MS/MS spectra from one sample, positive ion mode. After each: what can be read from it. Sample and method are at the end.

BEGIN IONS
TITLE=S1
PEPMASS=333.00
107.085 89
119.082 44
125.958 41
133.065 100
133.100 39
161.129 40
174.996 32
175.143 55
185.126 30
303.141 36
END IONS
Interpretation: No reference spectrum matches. No confident formula. RT 5.7 min. Collision energy 15.

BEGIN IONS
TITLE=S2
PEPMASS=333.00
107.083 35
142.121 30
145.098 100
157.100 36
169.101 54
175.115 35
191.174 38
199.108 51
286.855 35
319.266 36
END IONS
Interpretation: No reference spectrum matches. No confident formula. RT 6.4 min. Collision energy 15.

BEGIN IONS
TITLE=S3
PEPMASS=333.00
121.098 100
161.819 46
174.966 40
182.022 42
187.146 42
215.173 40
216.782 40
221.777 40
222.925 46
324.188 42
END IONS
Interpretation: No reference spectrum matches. No confident formula. RT 6.3 min. Collision energy 15.

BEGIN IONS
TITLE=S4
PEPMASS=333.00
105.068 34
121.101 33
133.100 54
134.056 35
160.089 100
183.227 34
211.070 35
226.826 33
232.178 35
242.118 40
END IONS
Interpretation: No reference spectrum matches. No confident formula. RT 8.3 min. Collision energy 15.

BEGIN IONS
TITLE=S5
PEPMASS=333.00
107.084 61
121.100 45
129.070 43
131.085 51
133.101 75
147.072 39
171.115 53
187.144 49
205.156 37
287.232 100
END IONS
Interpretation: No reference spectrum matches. No confident formula. RT 7.3 min. Collision energy 15.

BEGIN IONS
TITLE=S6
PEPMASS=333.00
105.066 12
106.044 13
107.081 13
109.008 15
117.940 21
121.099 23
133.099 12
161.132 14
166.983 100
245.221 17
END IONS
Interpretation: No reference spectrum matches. No confident formula. RT 5.7 min. Collision energy 15.

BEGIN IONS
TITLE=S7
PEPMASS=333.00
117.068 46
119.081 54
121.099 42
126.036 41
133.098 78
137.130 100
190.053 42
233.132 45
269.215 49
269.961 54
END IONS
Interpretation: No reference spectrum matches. No confident formula. RT 5.7 min. Collision energy 15.

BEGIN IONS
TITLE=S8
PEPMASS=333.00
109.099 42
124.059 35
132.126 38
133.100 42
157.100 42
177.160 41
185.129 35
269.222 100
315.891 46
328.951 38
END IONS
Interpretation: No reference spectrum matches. No confident formula. RT 6.1 min. Collision energy 15.

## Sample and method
MS platform: Waters SYNAPT G2-S
